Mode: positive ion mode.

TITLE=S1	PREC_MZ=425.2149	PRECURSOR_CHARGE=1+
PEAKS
140.0679 ... 113
223.0940 ... 317 C10H16NaO4+
225.1099 ... 999 C10H18NaO4+
225.1322 ... 33
270.8809 ... 27
272.3300 ... 25
399.9669 ... 27
//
C20H34NaO8+; most likely C20H34O8 as [M+Na]+. No structure assigned. A better scan would help confirm this. Confidence 0.74. tR 1.3 min.

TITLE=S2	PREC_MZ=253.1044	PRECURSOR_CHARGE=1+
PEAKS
67.0546 ... 37 C5H7+
69.0702 ... 43 C5H9+
81.0701 ... 91 C6H9+
83.0857 ... 33 C6H11+
95.0854 ... 91 C7H11+
99.0442 ... 36 C5H7O2+
109.0648 ... 42 C7H9O+
185.0488 ... 36
193.0840 ... 40 C9H14NaO3+
213.0438 ... 38
229.0380 ... 173
236.1281 ... 40
247.0488 ... 40
253.1045 ... 999 C11H18NaO5+ (precursor)
//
C11H18NaO5+; most likely C11H18O5 as [M+Na]+. No structure assigned. Confidence 0.91. tR 1.2 min.

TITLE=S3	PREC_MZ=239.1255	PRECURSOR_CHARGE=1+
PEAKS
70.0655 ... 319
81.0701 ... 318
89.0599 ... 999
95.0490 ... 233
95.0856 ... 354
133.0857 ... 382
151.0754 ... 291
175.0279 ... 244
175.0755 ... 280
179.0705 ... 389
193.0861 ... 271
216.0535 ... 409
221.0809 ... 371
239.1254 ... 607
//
Low-mass fragments fit 95.0856 C7H11+, 89.0599 C4H9O2+, 81.0701 C6H9+, 70.0655 C4H8N+. tR 1.2 min.

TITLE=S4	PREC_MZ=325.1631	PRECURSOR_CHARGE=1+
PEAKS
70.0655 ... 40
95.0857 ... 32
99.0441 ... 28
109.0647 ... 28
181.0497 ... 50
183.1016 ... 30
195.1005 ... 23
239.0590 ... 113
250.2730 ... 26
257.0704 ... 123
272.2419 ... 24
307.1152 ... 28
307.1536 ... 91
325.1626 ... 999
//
Precursor loses H2O to 307.1536. Low-mass fragments fit 95.0857 C7H11+, 70.0655 C4H8N+. tR 1.5 min.

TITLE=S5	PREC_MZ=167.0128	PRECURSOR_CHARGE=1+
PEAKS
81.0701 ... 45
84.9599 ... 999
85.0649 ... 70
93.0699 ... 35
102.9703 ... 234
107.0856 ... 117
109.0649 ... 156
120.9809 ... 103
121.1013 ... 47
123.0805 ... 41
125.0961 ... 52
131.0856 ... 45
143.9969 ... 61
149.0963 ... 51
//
Reads as calcium adduct ion (CaC5H7N2O2+). Confidence 0.54. tR 1.3 min.

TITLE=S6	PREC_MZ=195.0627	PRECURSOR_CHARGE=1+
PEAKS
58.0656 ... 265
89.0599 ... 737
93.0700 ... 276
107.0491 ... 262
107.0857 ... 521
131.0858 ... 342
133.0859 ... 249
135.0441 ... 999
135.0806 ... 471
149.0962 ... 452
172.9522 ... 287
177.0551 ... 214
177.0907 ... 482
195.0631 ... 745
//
Low-mass fragments fit 93.0700 C7H9+, 89.0599 C4H9O2+, 58.0656 C3H8N+. tR 1.2 min.

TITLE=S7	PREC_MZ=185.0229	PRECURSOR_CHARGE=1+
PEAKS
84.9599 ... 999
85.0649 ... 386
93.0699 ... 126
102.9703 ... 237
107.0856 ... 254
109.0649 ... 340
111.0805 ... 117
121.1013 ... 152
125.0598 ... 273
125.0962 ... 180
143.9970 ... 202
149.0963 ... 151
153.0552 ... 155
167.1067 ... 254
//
Reads as calcium adduct ion (CaC6H8N3Na+). A better scan would help confirm this. Confidence 0.72. tR 1.2 min.

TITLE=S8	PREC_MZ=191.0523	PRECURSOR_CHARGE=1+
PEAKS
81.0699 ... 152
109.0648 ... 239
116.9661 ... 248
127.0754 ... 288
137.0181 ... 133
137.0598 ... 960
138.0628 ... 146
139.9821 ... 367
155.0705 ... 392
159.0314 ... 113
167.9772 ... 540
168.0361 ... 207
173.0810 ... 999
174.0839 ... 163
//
No annotation. tR 1.2 min.

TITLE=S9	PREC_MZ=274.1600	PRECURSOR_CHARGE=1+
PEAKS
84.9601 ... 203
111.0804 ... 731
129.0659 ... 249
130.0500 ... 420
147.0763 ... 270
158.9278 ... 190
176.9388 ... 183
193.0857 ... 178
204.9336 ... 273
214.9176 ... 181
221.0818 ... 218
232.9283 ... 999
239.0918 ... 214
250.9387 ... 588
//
Low-mass fragments fit 129.0659 C5H9N2O2+. tR 1.3 min.

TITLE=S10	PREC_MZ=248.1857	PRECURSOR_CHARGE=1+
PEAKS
85.0649 ... 539 C5H9O+
107.0856 ... 337 C8H11+
109.0653 ... 215 C7H9O+
121.1013 ... 367
125.0961 ... 475
141.0551 ... 269
149.0966 ... 350 C10H13O+
153.0909 ... 330 C9H13O2+
167.1065 ... 999 C10H15O2+
185.1173 ... 307 C10H17O3+
195.1015 ... 490
203.0590 ... 154
213.1126 ... 303
221.0774 ... 224
//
C12H26NO4+; most likely C12H22O4 as [M+NH4]+. No structure assigned. Confidence 0.88. tR 1.2 min.

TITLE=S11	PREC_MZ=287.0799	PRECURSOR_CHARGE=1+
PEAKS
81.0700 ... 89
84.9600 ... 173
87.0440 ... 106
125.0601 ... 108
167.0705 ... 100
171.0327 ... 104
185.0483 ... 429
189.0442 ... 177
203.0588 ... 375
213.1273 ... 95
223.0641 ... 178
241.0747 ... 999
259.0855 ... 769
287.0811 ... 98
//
Likely metal adduct ion. Confidence 0.51. tR 1.4 min.

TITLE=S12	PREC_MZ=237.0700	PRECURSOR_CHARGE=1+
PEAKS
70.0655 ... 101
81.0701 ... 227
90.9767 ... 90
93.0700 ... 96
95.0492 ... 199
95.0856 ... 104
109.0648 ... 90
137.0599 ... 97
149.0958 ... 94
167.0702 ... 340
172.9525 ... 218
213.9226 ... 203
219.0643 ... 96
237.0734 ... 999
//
Low-mass fragments fit 95.0856 C7H11+, 93.0700 C7H9+, 81.0701 C6H9+, 70.0655 C4H8N+. tR 1.3 min.

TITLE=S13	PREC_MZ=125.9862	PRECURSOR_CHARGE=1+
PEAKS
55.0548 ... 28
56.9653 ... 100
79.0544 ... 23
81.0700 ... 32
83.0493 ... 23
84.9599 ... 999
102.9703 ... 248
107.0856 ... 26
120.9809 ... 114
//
Reads as calcium adduct ion (CaC3H4NO2+). Confidence 0.65. tR 1.2 min.

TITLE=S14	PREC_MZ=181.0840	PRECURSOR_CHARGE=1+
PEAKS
56.9653 ... 87
93.0699 ... 199 C7H9+
95.0491 ... 115 C6H7O+
99.0441 ... 116 C5H7O2+
107.0855 ... 113 C8H11+
111.9685 ... 85
121.0648 ... 201 C8H9O+
121.1013 ... 63
123.0442 ... 131
135.0805 ... 204
137.0177 ... 60
139.0753 ... 72 C8H11O2+
163.0755 ... 138
181.0842 ... 999 C8H14NaO3+ (precursor)
//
Ion formula probably C8H14NaO3+. The call may need more than this one scan. Confidence 0.72. tR 1.3 min.

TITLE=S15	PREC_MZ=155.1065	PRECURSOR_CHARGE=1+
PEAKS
67.0546 ... 454 C5H7+
72.9374 ... 579
81.0701 ... 409 C6H9+
95.0492 ... 537 C6H7O+
95.0856 ... 479 C7H11+
97.0649 ... 454 C6H9O+
99.0441 ... 287 C5H7O2+
109.0649 ... 370 C7H9O+
109.1013 ... 262 C8H13+
111.0442 ... 252 C6H7O2+
113.9638 ... 999
114.0914 ... 542
131.9743 ... 626
155.1067 ... 507 C9H15O2+ (precursor)
//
C9H15O2+; most likely C9H14O2 as [M+H]+. No structure assigned. Confidence 0.75. tR 1.2 min.

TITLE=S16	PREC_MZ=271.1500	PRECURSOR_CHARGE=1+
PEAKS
81.0700 ... 232 C6H9+
83.0858 ... 75 C6H11+
84.9598 ... 189
95.0492 ... 146 C6H7O+
95.0856 ... 182 C7H11+
99.0440 ... 208 C5H7O2+
109.0648 ... 191 C7H9O+
109.1012 ... 136 C8H13+
123.0805 ... 119
123.1165 ... 109 C9H15+
151.0398 ... 76
192.9111 ... 142
229.0391 ... 171
271.1516 ... 999 C12H24NaO5+ (precursor)
//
Ion formula probably C12H24NaO5+. Confidence 0.56. tR 1.4 min.

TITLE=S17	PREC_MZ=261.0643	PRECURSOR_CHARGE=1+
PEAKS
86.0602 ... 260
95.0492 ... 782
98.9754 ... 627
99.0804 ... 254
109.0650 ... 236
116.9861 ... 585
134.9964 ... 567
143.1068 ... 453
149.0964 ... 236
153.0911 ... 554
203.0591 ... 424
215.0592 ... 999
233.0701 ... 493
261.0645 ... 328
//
Reads as calcium adduct ion (CaC9H17O6+). Confidence 0.55. tR 1.3 min.

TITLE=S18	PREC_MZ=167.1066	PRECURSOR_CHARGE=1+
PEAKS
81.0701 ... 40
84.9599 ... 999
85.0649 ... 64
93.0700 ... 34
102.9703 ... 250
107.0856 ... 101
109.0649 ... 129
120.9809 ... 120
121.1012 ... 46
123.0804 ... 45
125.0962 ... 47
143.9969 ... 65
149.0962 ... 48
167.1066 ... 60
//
C10H15O2+; most likely C10H14O2 as [M+H]+. No structure assigned. Some main peaks are unassigned, so the spectrum may be mixed. tR 1.2 min.

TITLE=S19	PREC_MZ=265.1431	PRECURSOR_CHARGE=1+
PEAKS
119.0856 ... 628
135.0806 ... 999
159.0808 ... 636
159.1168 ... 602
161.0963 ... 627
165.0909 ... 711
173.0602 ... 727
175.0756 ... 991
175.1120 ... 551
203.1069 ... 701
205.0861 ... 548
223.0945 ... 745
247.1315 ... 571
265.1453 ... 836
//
Precursor loses C6H10O4 to 119.0856. Low-mass fragments fit 159.1168 C12H15+, 119.0856 C9H11+. tR 1.5 min.

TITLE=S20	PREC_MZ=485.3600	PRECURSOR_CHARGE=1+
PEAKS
84.0810 ... 31
102.0915 ... 999 C5H12NO+
123.1169 ... 91 C9H15+
128.1072 ... 42 C7H14NO+
140.0681 ... 98
184.1698 ... 97 C11H22NO+
207.8001 ... 23
225.1102 ... 143
283.1506 ... 206
285.0613 ... 20
302.1958 ... 87 C15H28NO5+
485.3589 ... 585 C26H49N2O6+ (precursor)
//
[M+H]+ of C26H48N2O6; a weak lead is CC1(C)CC(OC(=O)CCC(=O)OC2CC(C)(C)N(CCO)C(C)(C)C2)CC(C)(C)N1CCO or something close to it. Confidence 0.52. tR 1.4 min.
Candidates for C26H48N2O6 [M+H]+, with the chance of each: CC1(C)CC(OC(=O)CCC(=O)OC2CC(C)(C)N(CCO)C(C)(C)C2)CC(C)(C)N1CCO 0.39; CCON1C(C)(C)CC(OC(=O)CCC(=O)OC2CC(C)(C)N(OCC)C(C)(C)C2)CC1(C)C 0.06; something else 0.55

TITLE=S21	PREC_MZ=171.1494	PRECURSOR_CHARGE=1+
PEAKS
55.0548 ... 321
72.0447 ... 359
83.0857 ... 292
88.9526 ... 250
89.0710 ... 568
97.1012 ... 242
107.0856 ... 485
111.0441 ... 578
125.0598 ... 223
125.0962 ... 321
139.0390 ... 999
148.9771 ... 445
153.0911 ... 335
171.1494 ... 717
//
Ion formula probably C9H19N2O+. A better scan would help confirm this. tR 1.2 min.

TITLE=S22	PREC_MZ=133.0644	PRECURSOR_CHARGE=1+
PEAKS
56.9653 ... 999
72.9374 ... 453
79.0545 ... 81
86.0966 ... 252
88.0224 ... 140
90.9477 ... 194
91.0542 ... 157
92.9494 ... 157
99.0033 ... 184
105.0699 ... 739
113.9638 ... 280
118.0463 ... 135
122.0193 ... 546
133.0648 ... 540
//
Precursor loses CO to 105.0699, C2H2O to 91.0542. Low-mass fragments fit 105.0699 C8H9+, 91.0542 C7H7+, 86.0966 C5H12N+, 79.0545 C6H7+. tR 1.3 min.

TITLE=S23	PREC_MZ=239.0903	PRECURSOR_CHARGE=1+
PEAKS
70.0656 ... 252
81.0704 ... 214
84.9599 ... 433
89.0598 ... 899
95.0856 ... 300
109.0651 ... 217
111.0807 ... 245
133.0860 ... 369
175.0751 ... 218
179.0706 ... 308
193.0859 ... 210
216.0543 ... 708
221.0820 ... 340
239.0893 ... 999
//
Precursor loses CH2O2 to 193.0859, C2H4O2 to 179.0706, CH2O2 + H2O to 175.0751. Low-mass fragments fit 111.0807 C7H11O+, 109.0651 C7H9O+, 95.0856 C7H11+, 89.0598 C4H9O2+, 81.0704 C6H9+, 70.0656 C4H8N+. tR 1.2 min.

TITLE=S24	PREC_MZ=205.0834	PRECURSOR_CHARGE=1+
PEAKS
81.0700 ... 56 C6H9+
95.0856 ... 74 C7H11+
107.0853 ... 51 C8H11+
123.0803 ... 77
137.0596 ... 149 C8H9O2+
141.0912 ... 62 C8H13O2+
146.0601 ... 254
147.0417 ... 908 C7H8NaO2+
151.0750 ... 109 C9H11O2+
163.0026 ... 54
163.9402 ... 80
169.0861 ... 184 C9H13O3+
188.0708 ... 300
205.0836 ... 999 C10H14NaO3+ (precursor)
//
Ion formula probably C10H14NaO3+. Confidence 0.77. tR 1.3 min.

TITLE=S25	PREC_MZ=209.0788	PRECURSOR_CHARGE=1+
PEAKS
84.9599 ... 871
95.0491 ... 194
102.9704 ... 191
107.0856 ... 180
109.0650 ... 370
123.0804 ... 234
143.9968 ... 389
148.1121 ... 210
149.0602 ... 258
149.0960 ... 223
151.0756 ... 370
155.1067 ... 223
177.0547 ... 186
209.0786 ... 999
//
Low-mass fragments fit 109.0650 C7H9O+, 107.0856 C8H11+. tR 1.2 min.

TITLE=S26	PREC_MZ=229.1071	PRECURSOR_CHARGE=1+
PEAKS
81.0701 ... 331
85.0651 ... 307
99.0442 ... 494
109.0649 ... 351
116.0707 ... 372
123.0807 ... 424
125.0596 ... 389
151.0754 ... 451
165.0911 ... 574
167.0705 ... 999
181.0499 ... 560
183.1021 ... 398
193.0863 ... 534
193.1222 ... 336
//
Precursor loses 2 H2O to 193.0863, CH2O2 to 183.1021, CH2O2 + H2O to 165.0911. Low-mass fragments fit 85.0651 C5H9O+, 81.0701 C6H9+. tR 1.5 min.

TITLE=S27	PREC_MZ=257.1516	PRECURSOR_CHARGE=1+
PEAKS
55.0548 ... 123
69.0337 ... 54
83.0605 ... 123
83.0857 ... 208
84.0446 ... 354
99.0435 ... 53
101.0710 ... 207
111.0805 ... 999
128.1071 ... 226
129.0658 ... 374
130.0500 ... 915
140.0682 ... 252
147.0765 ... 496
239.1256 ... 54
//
Ion formula probably C17H21O2+. Possibly formed in the source. Some main peaks are unassigned, so the spectrum may be mixed. tR 1.4 min.

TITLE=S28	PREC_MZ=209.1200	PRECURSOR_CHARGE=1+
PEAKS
59.0496 ... 345 C3H7O+
84.9599 ... 999
96.0445 ... 463
99.0443 ... 349 C5H7O2+
107.0855 ... 327 C8H11+
109.0649 ... 938 C7H9O+
123.0803 ... 370
131.0855 ... 316 C10H11+
143.9968 ... 351
149.0600 ... 509 C9H9O2+
149.0962 ... 649 C10H13O+
151.0753 ... 599 C9H11O2+
155.1068 ... 488 C9H15O2+
177.0547 ... 380
//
Composition C12H17O3+; not identified further. Confidence 0.91. tR 1.4 min.

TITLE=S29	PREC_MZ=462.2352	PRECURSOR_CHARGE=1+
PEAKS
81.0338 ... 123 C5H5O+
85.0285 ... 112 C4H5O2+
99.0441 ... 102 C5H7O2+
129.0547 ... 281 C6H9O3+
135.0811 ... 131 C9H11O+
167.0705 ... 138 C9H11O3+
175.0751 ... 136 C11H11O2+
187.1117 ... 109 C13H15O+
201.1268 ... 109 C14H17O+
203.1072 ... 153 C13H15O2+
205.0857 ... 97 C12H13O3+
235.0966 ... 97 C13H15O4+
247.1333 ... 310 C15H19O3+
265.1432 ... 999 C15H21O4+
//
[M+NH4]+ of C21H32O10; a weak lead is dihydrophaseic acid 4-O-glucoside, CC(C=CC1(O)C2(C)COC1(C)CC(OC1OC(CO)C(O)C(O)C1O)C2)=CC(=O)O or something close to it. Likely class: Prenol lipids. Confidence 0.67. tR 1.4 min.
Candidates for C21H32O10 [M+NH4]+, with the chance of each: dihydrophaseic acid 4-O-glucoside, CC(C=CC1(O)C2(C)COC1(C)CC(OC1OC(CO)C(O)C(O)C1O)C2)=CC(=O)O 0.29; something else 0.71

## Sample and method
Species: Homo sapiens
Acquired on: Q Exactive
Preparation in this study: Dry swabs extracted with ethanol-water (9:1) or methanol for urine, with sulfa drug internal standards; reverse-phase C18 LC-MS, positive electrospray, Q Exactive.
Method: C18 positive ESI, Q Exactive
Material: anal region
Extract: ethanol-water (9:1)
Clinical group: healthy
Data set: Amerindians UrbanizationGradient
Keywords: feces, urine, skin, urban
Accession: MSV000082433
